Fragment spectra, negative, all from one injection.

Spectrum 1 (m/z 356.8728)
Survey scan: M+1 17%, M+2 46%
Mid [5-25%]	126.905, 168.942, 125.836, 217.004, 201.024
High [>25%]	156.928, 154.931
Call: Reads as inorganic or metal-containing ion. It comes off at 0.7 min.

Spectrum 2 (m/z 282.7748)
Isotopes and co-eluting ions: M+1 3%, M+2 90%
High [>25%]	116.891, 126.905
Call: Reads as inorganic or metal-containing ion. It comes off at 4.5 min.

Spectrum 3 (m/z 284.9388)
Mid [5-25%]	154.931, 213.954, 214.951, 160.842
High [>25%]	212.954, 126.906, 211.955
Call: Reads as inorganic or metal-containing ion. The spectrum may be mixed. It comes off at 4.9 min.

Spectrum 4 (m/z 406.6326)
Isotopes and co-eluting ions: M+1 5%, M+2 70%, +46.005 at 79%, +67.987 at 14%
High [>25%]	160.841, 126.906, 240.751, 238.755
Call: Reads as inorganic or metal-containing ion. It comes off at 5.4 min.

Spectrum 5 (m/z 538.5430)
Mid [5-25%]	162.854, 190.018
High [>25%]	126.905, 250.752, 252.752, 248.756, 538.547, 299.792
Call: Reads as inorganic or metal-containing ion. It comes off at 5.4 min.

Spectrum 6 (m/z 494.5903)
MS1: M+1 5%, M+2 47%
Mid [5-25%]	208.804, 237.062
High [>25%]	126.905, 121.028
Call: Reads as inorganic or metal-containing ion. A better scan would help confirm this. It comes off at 5.6 min.

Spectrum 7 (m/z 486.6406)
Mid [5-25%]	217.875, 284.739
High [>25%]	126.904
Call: Reads as inorganic or metal-containing ion. A better scan would help confirm this. It comes off at 5.9 min.

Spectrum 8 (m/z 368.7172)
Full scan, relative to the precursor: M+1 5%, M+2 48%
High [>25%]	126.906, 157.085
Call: Reads as inorganic or metal-containing ion. A better scan would help confirm this. It comes off at 6.0 min.

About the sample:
Species: Asparagopsis taxiformis
MS platform: Bruker timsTOF
Sampling year: 2021
Time: Summer
Material: gametophyte thalli
Extract: crude extract
Sample: month: 8; fractiontype: Crude
Dataset: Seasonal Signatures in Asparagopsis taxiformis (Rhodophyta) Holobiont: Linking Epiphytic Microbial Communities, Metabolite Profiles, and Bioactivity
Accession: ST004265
